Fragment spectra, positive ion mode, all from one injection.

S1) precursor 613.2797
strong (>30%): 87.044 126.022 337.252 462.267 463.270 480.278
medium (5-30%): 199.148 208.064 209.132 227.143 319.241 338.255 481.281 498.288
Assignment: Fragment formulas: 462.267 C22H40NO9+, 87.044 C4H7O2+. Ion formula probably C26H49N2O10S2+. (p = 0.69). RT = 5.3 min.
Candidates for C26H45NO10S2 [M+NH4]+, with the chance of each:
  3-Sulfocholyltaurine, CC(CCC(=O)NCCS(=O)(=O)O)C1CCC2C3C(O)CC4CC(OS(=O)(=O)O)CCC4(C)C3CC(O)C12C 0.17
  CC(CCC(=O)NCCS(=O)(=O)O)C1CCC2C3C(OS(=O)(=O)O)C(O)C4CC(O)CCC4(C)C3CCC12C 0.05
  CC(CCC(=O)NCCS(=O)(=O)O)C1CCC2C3C(OS(=O)(=O)O)CC4CC(O)CCC4(C)C3CC(O)C12C 0.05
  other 0.73

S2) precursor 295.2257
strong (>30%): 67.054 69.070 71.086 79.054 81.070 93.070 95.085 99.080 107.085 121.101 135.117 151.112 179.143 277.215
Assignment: Fragment formulas: 277.215 C18H29O2+, 179.143 C12H19O+, 93.070 C7H9+, 71.086 C5H11+. Ion C18H31O3+, likely [M+H]+ of C18H30O3; structure open. (p = 0.97). RT = 5.3 min

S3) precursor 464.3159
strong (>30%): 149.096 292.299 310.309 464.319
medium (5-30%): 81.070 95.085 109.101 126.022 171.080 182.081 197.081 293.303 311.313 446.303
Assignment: Assigned ions: 446.303 C23H45NO5P+, 310.309 C20H40NO+, 292.299 C20H38N+, 149.096 C10H13O+, 95.085 C7H11+, 81.070 C6H9+. Probably LPE O-18:2, C23H46NO6P, as [M+H]+. (p = 0.80). RT = 5.3 min

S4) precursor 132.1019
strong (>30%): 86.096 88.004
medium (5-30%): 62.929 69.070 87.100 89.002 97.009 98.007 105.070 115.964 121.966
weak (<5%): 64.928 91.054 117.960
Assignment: Peaks explained: 86.096 C5H12N+, 69.070 C5H9+. Ion C6H14NO2+, likely [M+H]+ of C6H13NO2; structure open. Much of the strong signal is not assigned to this ion. RT = 5.3 min

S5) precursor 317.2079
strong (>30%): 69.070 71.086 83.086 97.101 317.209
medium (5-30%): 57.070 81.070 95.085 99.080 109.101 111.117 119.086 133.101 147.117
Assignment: Assigned ions: 83.086 C6H11+, 71.086 C5H11+. Ion C18H30NaO3+, likely [M+Na]+ of C18H30O3; structure open. (p = 0.84). RT = 5.3 min

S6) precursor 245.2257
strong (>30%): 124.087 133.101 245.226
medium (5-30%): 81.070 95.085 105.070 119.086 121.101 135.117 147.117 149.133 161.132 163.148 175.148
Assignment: Peaks explained: 161.132 C12H17+, 147.117 C11H15+, 133.101 C10H13+, 95.085 C7H11+. The ion is C18H29+. (p = 1.00). RT = 5.3 min.
Candidates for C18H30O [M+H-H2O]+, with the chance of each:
  octadeca-7,9,12,15-tetraen-6-ol, CCC=CCC=CCC=CC=CC(O)CCCCC 0.44
  octadeca-3,6,10,12-tetraen-9-ol, CCC=CCC=CCC(O)C=CC=CCCCCC 0.06
  octadeca-4,6,9,12-tetraen-3-ol, CCCCCC=CCC=CCC=CC=CC(O)CC 0.04
  other 0.46

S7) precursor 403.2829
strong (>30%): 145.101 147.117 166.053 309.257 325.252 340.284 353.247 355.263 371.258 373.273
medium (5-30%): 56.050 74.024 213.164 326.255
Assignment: Fragment formulas: 325.252 C23H33O+, 309.257 C23H33+. Ion formula probably C25H39O4+. (p = 0.90). RT = 5.4 min

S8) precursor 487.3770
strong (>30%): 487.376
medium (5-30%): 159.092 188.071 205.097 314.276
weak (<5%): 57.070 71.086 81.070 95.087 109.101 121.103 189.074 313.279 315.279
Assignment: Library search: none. No formula scored well. Small ions: 159.092 C10H11N2+, 109.101 C8H13+, 95.087 C7H11+, 81.070 C6H9+, 71.086 C5H11+, 57.070 C4H9+. Often a marker: 159.092 (tryptophan immonium); isomers are possible. RT = 5.4 min

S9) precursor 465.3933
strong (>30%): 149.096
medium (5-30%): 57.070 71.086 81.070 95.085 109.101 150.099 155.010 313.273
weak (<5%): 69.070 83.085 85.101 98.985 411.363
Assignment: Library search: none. Ranked ion formulas (unconfirmed): C29H53O4+ (score 0.54, explains 71%). If right, neutral C29H52O4, [M+H]+. If C29H53O4+: fragment formulas: 313.273 C19H37O3+, 149.096 C10H13O+, 95.085 C7H11+, 81.070 C6H9+. RT = 5.4 min

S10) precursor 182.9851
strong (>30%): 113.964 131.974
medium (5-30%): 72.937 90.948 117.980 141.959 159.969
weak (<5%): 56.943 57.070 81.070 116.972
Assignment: Likely inorganic or metal-containing ion. (p = 0.80). RT = 5.4 min

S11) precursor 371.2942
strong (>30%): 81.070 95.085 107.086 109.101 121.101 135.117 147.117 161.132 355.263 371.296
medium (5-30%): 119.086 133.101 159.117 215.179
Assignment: Fragment formulas: 355.263 C24H35O2+, 147.117 C11H15+, 135.117 C10H15+, 109.101 C8H13+, 95.085 C7H11+, 81.070 C6H9+. [M+H-2H2O]+ of C25H42O4; probably Methyl Deoxycholate, COC(=O)CCC(C)C1CCC2C3CCC4CC(O)CCC4(C)C3CC(O)C12C or a near isomer. (p = 0.83). RT = 5.4 min.
Candidates, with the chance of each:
  Methyl Deoxycholate, COC(=O)CCC(C)C1CCC2C3CCC4CC(O)CCC4(C)C3CC(O)C12C as [M+H-2H2O]+ 0.48
  COC(=O)CCC(C)C1CCC2C3C(O)CC4CC(O)CCC4(C)C3CCC12C as [M+H-2H2O]+ 0.06
  COC(=O)CCC(C)C1CCC2C3CCC4C=CCCC4(C)C3CC(O)C12C as [M+H-H2O]+ 0.05
  COC(=O)CCC(C)C1CCC2C3CCC4CC(O)CCC4(C)C3C(O)CC12C as [M+H-2H2O]+ 0.05
  CC(CCC(=O)O)C1(C)CCC2C3C(O)CC4CC(O)CCC4(C)C3CCC21C as [M+H-2H2O]+ 0.03
  other 0.33

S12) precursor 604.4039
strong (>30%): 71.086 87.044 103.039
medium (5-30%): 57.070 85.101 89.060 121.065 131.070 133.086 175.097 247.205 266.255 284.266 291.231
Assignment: Fragments: 103.039 C4H7O3+, 87.044 C4H7O2+. Tentatively CCCCCCCCCc1ccc(OCCOCCOCCOCCOCCOCCOCCOCC(=O)O)cc1 (C31H54O10, [M+NH4]+). (p = 0.70). RT = 5.4 min.
Candidates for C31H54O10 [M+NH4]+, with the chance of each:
  CCCCCCCCCc1ccc(OCCOCCOCCOCCOCCOCCOCCOCC(=O)O)cc1 0.70
  CCC(C)CCC(CC)c1ccc(OCCOCCOCCOCCOCCOCCOCCOCC(=O)O)cc1 0.05
  other 0.25

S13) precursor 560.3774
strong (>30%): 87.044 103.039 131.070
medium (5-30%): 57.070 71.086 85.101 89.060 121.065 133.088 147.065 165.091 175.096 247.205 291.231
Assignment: Fragments: 131.070 C6H11O3+, 121.065 C8H9O+, 103.039 C4H7O3+, 89.060 C4H9O2+, 87.044 C4H7O2+, 71.086 C5H11+. Tentatively CCCCCCCCCc1ccc(OCCOCCOCCOCCOCCOCCOCC(=O)O)cc1 or a related isomer (C29H50O9, [M+NH4]+). (p = 0.52). RT = 5.4 min.
Candidates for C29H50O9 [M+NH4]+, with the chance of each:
  CCCCCCCCCc1ccc(OCCOCCOCCOCCOCCOCCOCC(=O)O)cc1 0.36
  CCC(C)CCC(CC)c1ccc(OCCOCCOCCOCCOCCOCCOCC(=O)O)cc1 0.08
  other 0.56

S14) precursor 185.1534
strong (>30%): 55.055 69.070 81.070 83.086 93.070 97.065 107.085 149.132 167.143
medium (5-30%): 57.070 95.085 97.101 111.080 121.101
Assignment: Fragment formulas: 149.132 C11H17+, 93.070 C7H9+, 83.086 C6H11+, 69.070 C5H9+. [M+H]+ of C11H20O2; probably delta-Undecalactone, CCCCCCC1CCCC(=O)O1 or a near isomer. (p = 0.80). RT = 5.5 min.
Candidates, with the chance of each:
  delta-Undecalactone, CCCCCCC1CCCC(=O)O1 as [M+H]+ 0.21
  11-hydroxyundecanoic acid, O=C(O)CCCCCCCCCCO as [M+H-H2O]+ 0.06
  CCCCCCC1(C)CCC(=O)O1 as [M+H]+ 0.04
  other 0.69

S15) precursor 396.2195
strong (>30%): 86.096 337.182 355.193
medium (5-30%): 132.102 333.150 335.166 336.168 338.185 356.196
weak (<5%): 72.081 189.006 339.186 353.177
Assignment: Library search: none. Ranked ion formulas (unconfirmed): C21H34NO4S+ (score 0.52, explains 76%); C24H30NO4+ (score 0.44, explains 81%). If right, neutral C21H33NO4S, [M+H]+. If C21H34NO4S+: fragments: 355.193 C19H31O4S+, 337.182 C19H29O3S+. RT = 5.5 min

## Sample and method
Organism: Mus musculus
Instrument: Q-Exactive
Preparation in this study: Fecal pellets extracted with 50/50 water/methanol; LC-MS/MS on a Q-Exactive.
Sample metadata: treatment: room air control; medium: high-fat diet; time: collection 7; latitude and longitude as deposited: 32.84 N, 117.26 W; genotype: LDLR knockout; extract: 50/50 water/methanol; cage: 3; material: feces; dose: 8 weeks; setting: On counter
Title: Mouse Fecal Metabolites
Tags: Mouse, Fecal, Feces
Repository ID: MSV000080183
